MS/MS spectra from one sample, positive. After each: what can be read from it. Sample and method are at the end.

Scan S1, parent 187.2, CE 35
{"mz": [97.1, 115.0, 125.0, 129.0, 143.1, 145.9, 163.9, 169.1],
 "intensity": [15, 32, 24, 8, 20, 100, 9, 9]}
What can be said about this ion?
Likely multiply charged ion. Another ion of the same compound would help confirm this. (p = 0.90) The spectrum may be mixed. Retention time: 18.5 min.

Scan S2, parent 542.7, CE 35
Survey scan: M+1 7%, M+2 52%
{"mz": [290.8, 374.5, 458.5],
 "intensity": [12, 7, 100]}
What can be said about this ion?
Likely inorganic or metal-containing ion. This scan alone may not settle the call. (p = 0.78). Retention time: 5.2 min.

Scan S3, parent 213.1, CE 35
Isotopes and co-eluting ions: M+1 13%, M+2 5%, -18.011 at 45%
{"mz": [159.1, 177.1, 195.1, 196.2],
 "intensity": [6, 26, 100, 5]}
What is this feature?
Best ion formula, uncertain: C12H21O3+. This scan alone may not settle the call. Retention time: 31.1 min.

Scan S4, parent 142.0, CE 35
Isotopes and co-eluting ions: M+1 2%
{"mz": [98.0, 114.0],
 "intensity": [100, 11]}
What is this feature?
Likely inorganic or metal-containing ion. (p = 0.65). Retention time: 11.6 min.

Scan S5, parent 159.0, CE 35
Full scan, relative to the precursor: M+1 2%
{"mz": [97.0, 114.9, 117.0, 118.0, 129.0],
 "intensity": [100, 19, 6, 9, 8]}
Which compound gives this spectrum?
Likely inorganic or metal-containing ion. (p = 0.65). Retention time: 23.3 min.

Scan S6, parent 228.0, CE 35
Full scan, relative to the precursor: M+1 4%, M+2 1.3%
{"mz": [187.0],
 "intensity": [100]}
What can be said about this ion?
Likely inorganic or metal-containing ion. (p = 0.65). Retention time: 30.9 min.

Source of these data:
Listed for the study as a whole: Physcomitrium patens, blank sample
Mass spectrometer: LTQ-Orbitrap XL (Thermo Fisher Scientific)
Sample: strain: Gransden; treatment: 18O treatment; tissue: gametophore; organism: Physcomitrium patens
Title: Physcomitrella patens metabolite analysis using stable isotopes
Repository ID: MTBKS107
